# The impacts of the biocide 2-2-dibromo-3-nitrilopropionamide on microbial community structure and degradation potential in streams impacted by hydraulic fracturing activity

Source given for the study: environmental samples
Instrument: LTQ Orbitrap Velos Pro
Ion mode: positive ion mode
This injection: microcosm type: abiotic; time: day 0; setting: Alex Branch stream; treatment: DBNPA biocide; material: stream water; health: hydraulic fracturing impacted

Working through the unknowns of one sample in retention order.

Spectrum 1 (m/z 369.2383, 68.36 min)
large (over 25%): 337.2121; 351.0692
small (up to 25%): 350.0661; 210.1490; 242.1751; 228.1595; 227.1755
Ion formula probably C19H33N2O5+. Confidence 0.61.
Assigned peaks: 210.1490 C12H20NO2+; 228.1595 C12H22NO3+; 242.1751 C13H24NO3+; 337.2121 C18H29N2O4+ (loss of CH4O)

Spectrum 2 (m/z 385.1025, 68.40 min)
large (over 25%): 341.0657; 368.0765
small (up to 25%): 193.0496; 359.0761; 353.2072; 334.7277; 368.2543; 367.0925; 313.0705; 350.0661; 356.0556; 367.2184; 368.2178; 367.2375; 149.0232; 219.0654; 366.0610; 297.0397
Ion formula probably C19H17N2O7+. Confidence 0.53.
Assigned peaks: 193.0496 C10H9O4+; 313.0705 C17H13O6+ (loss of C2H4N2O); 341.0657 C18H13O7+ (loss of CH4N2); 367.0925 C19H15N2O6+ (loss of H2O); 368.0765 C19H14NO7+ (loss of NH3)

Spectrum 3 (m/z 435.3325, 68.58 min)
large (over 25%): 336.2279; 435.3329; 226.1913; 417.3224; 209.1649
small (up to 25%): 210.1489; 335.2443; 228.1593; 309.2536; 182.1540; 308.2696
Ranked ion formulas (unconfirmed): C24H43N4O3+ (score 0.89, explains 100%). The first would be C24H42N4O3 as [M+H]+. Assuming C24H43N4O3+: assigned ions: 417.3224 C24H41N4O2+, 336.2279 C18H30N3O3+, 335.2443 C18H31N4O2+, 228.1593 C12H22NO3+, 226.1913 C12H24N3O+, 210.1489 C12H20NO2+, 209.1649 C12H21N2O+. Precursor loses H2O to 417.3224.

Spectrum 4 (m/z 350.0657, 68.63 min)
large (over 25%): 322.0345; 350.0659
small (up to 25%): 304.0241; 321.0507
Precursor loses C2H4 to 322.0345, C2H6O to 304.0241.

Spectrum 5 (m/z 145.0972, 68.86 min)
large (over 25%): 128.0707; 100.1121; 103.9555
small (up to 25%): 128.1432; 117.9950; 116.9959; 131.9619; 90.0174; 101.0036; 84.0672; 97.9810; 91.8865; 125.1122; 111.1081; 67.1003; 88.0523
[M+H]+ of C6H12N2O2; best candidate, uncertain: Adipamide, NC(=O)CCCCC(N)=O. Confidence 0.63.
Ranked candidates for C6H12N2O2 [M+H]+: Adipamide, NC(=O)CCCCC(N)=O: 0.63; none of these: 0.37
Assigned peaks: 128.0707 C6H10NO2+ (loss of NH3)

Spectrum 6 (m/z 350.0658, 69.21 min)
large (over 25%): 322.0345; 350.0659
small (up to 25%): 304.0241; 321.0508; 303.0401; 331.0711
Precursor loses C2H4 to 322.0345, C2H6O to 304.0241.

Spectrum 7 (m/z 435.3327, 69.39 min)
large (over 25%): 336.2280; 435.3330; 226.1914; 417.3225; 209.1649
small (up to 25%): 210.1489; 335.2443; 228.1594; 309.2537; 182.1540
Ranked ion formulas (unconfirmed): C24H43N4O3+ (score 0.89, explains 100%). The first would be C24H42N4O3 as [M+H]+. Assuming C24H43N4O3+: assigned ions: 417.3225 C24H41N4O2+, 336.2280 C18H30N3O3+, 335.2443 C18H31N4O2+, 228.1594 C12H22NO3+, 226.1914 C12H24N3O+, 210.1489 C12H20NO2+, 209.1649 C12H21N2O+. Precursor loses H2O to 417.3225.

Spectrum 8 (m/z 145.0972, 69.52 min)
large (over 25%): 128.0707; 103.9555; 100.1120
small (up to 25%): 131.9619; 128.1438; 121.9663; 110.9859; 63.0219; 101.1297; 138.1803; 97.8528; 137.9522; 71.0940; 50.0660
[M+H]+ of C6H12N2O2; best candidate, uncertain: Adipamide, NC(=O)CCCCC(N)=O. Confidence 0.62.
Ranked candidates for C6H12N2O2 [M+H]+: Adipamide, NC(=O)CCCCC(N)=O: 0.62; none of these: 0.38
Assigned peaks: 63.0219 C5H3+ (loss of CH10N2O2); 128.0707 C6H10NO2+ (loss of NH3)

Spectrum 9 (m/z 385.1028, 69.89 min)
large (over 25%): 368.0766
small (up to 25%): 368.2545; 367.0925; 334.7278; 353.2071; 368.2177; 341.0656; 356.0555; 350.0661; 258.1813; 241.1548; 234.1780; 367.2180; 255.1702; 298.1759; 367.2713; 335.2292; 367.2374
Ion formula probably C19H17N2O7+. Confidence 0.63.
Ranked candidates for C19H16N2O7 [M+H]+: NC(=O)C1=C(O)C2(O)C(=O)c3c(cc4cccc(O)c4c3O)CC2C(N)C1=O: 0.21; none of these: 0.79
Assigned peaks: 341.0656 C18H13O7+ (loss of CH4N2); 350.0661 C19H12NO6+ (loss of H2O + NH3); 367.0925 C19H15N2O6+ (loss of H2O); 368.0766 C19H14NO7+ (loss of NH3)

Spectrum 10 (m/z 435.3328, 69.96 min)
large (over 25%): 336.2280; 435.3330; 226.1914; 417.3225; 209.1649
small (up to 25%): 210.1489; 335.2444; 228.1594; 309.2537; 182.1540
Ion formula probably C24H43N4O3+. Possibly formed in the source. Confidence 0.69.
Assigned peaks: 209.1649 C12H21N2O+; 210.1489 C12H20NO2+; 226.1914 C12H24N3O+; 228.1594 C12H22NO3+; 335.2444 C18H31N4O2+; 336.2280 C18H30N3O3+ (loss of C6H13N); 417.3225 C24H41N4O2+ (loss of H2O); 435.3330 C24H43N4O3+ (precursor)

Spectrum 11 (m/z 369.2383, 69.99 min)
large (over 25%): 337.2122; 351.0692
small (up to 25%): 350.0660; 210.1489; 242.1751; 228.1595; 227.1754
Ion formula probably C19H33N2O5+. Much of the strong signal is not assigned to this ion.

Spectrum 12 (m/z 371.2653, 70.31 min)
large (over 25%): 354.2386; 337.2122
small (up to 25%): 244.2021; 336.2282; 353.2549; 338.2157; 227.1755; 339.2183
Tentatively N'-[6-[(6-amino-6-oxohexanoyl)amino]hexyl]hexanediamide, NC(=O)CCCCC(=O)NCCCCCCNC(=O)CCCCC(N)=O or a related isomer (C18H34N4O4, [M+H]+). Confidence 0.50.
Ranked candidates for C18H34N4O4 [M+H]+: N'-[6-[(6-amino-6-oxohexanoyl)amino]hexyl]hexanediamide, NC(=O)CCCCC(=O)NCCCCCCNC(=O)CCCCC(N)=O: 0.39; none of these: 0.61
Assigned peaks: 244.2021 C12H26N3O2+; 336.2282 C18H30N3O3+ (loss of H2O + NH3); 353.2549 C18H33N4O3+ (loss of H2O); 354.2386 C18H32N3O4+ (loss of NH3)

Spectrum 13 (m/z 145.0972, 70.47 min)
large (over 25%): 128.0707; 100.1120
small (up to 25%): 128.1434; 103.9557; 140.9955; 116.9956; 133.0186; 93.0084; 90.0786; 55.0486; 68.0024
[M+H]+ of C6H12N2O2; best candidate, uncertain: Adipamide, NC(=O)CCCCC(N)=O. Confidence 0.65.
Ranked candidates for C6H12N2O2 [M+H]+: Adipamide, NC(=O)CCCCC(N)=O: 0.65; none of these: 0.35
Assigned peaks: 128.0707 C6H10NO2+ (loss of NH3)

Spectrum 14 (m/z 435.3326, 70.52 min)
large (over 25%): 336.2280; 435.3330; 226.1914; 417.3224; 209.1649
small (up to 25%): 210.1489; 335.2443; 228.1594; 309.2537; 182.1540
Ranked ion formulas (unconfirmed): C24H43N4O3+ (score 0.89, explains 100%). The first would be C24H42N4O3 as [M+H]+. Assuming C24H43N4O3+: assigned ions: 417.3224 C24H41N4O2+, 336.2280 C18H30N3O3+, 335.2443 C18H31N4O2+, 228.1594 C12H22NO3+, 226.1914 C12H24N3O+, 210.1489 C12H20NO2+, 209.1649 C12H21N2O+. Precursor loses H2O to 417.3224.

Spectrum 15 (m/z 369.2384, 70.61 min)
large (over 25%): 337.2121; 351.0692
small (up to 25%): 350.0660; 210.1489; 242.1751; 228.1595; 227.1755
Ion formula probably C19H33N2O5+. Confidence 0.61.
Assigned peaks: 210.1489 C12H20NO2+; 227.1755 C12H23N2O2+; 228.1595 C12H22NO3+; 242.1751 C13H24NO3+; 337.2121 C18H29N2O4+ (loss of CH4O)

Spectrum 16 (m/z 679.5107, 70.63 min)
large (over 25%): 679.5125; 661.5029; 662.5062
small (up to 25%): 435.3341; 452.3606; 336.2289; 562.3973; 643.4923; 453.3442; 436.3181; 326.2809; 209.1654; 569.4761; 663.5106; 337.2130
[M+H]+ of C36H66N6O6; best candidate, uncertain: O=C1CCCCC(=O)NCCCCCCNC(=O)CCCCC(=O)NCCCCCCNC(=O)CCCCC(=O)NCCCCCCN1. Confidence 0.63.
Ranked candidates for C36H66N6O6 [M+H]+: O=C1CCCCC(=O)NCCCCCCNC(=O)CCCCC(=O)NCCCCCCNC(=O)CCCCC(=O)NCCCCCCN1: 0.63; none of these: 0.37
Assigned peaks: 209.1654 C12H21N2O+; 326.2809 C18H36N3O2+; 336.2289 C18H30N3O3+; 435.3341 C24H43N4O3+; 436.3181 C24H42N3O4+; 452.3606 C24H46N5O3+; 453.3442 C24H45N4O4+; 562.3973 C30H52N5O5+; 643.4923 C36H63N6O4+ (loss of 2 H2O); 661.5029 C36H65N6O5+ (loss of H2O); 679.5125 C36H67N6O6+ (precursor)

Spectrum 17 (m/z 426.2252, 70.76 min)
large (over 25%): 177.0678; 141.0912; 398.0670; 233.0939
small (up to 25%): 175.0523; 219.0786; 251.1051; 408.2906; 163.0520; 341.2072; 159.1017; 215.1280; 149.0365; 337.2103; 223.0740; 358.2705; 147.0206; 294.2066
Ranked ion formulas (unconfirmed): C18H37NO8P+ (score 0.09, explains 86%).

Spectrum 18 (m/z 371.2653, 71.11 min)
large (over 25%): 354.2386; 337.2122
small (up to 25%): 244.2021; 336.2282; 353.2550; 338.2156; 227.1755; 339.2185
Tentatively N'-[6-[(6-amino-6-oxohexanoyl)amino]hexyl]hexanediamide, NC(=O)CCCCC(=O)NCCCCCCNC(=O)CCCCC(N)=O or a related isomer (C18H34N4O4, [M+H]+). Confidence 0.50.
Ranked candidates for C18H34N4O4 [M+H]+: N'-[6-[(6-amino-6-oxohexanoyl)amino]hexyl]hexanediamide, NC(=O)CCCCC(=O)NCCCCCCNC(=O)CCCCC(N)=O: 0.39; none of these: 0.61
Assigned peaks: 244.2021 C12H26N3O2+; 336.2282 C18H30N3O3+ (loss of H2O + NH3); 353.2550 C18H33N4O3+ (loss of H2O); 354.2386 C18H32N3O4+ (loss of NH3)

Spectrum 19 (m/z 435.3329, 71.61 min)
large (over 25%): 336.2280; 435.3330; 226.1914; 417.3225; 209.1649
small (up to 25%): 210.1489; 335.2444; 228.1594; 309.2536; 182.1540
Ranked ion formulas (unconfirmed): C24H43N4O3+ (score 0.89, explains 100%). The first would be C24H42N4O3 as [M+H]+. Assuming C24H43N4O3+: main product ions: 417.3225 C24H41N4O2+, 336.2280 C18H30N3O3+, 335.2444 C18H31N4O2+, 228.1594 C12H22NO3+, 226.1914 C12H24N3O+, 210.1489 C12H20NO2+, 209.1649 C12H21N2O+. Precursor loses H2O to 417.3225.

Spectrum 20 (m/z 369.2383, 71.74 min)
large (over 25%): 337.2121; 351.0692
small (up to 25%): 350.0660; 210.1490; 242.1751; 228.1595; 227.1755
Ion formula probably C19H33N2O5+. Confidence 0.61.
Assigned peaks: 210.1490 C12H20NO2+; 227.1755 C12H23N2O2+; 228.1595 C12H22NO3+; 242.1751 C13H24NO3+; 337.2121 C18H29N2O4+ (loss of CH4O)

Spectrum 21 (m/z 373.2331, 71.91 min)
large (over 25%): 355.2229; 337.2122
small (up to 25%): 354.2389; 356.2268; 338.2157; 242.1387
Likely formula C18H32N2O6 ([M+H]+, ion C18H33N2O6+). Confidence 0.99.
Ranked candidates for C18H32N2O6 [M+H]+: O=C(O)CCCCC(=O)NCCCCCCNC(=O)CCCCC(=O)O: 0.23; O=C(O)CCCCCNC(=O)CCCCCNC(=O)CCCCC(=O)O (in silico): 0.13; none of these: 0.64
Assigned peaks: 242.1387 C12H20NO4+; 337.2122 C18H29N2O4+ (loss of 2 H2O); 355.2229 C18H31N2O5+ (loss of H2O)

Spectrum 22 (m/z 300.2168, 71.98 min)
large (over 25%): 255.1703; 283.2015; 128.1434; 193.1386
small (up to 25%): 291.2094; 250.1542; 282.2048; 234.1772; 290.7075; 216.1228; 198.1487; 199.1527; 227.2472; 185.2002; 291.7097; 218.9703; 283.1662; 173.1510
Ion formula probably C16H30NO4+. Much of the strong signal is not assigned to this ion.

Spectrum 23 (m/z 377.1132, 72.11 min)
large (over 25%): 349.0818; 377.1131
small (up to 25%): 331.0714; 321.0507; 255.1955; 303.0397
Ranked ion formulas (unconfirmed): C21H17N2O5+ (score 0.38, explains 79%). Precursor loses C2H4 to 349.0818, C2H6O to 331.0714, C4H8 to 321.0507.

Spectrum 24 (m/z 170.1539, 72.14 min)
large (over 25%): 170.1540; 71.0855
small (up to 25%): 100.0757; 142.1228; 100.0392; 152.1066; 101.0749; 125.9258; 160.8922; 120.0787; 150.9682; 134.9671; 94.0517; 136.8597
Ion formula probably C10H20NO+. The call may need more than this one scan. Confidence 0.61.
Assigned peaks: 71.0855 C5H11+ (loss of C5H9NO); 100.0757 C5H10NO+ (loss of C5H10); 142.1228 C8H16NO+ (loss of C2H4); 170.1540 C10H20NO+ (precursor)

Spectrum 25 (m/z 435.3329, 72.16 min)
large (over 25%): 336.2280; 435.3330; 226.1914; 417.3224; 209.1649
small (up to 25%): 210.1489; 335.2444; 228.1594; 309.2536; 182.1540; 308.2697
Ranked ion formulas (unconfirmed): C24H43N4O3+ (score 0.89, explains 100%). The first would be C24H42N4O3 as [M+H]+. Assuming C24H43N4O3+: fragment formulas: 417.3224 C24H41N4O2+, 336.2280 C18H30N3O3+, 335.2444 C18H31N4O2+, 228.1594 C12H22NO3+, 226.1914 C12H24N3O+, 210.1489 C12H20NO2+, 209.1649 C12H21N2O+. Precursor loses H2O to 417.3224.
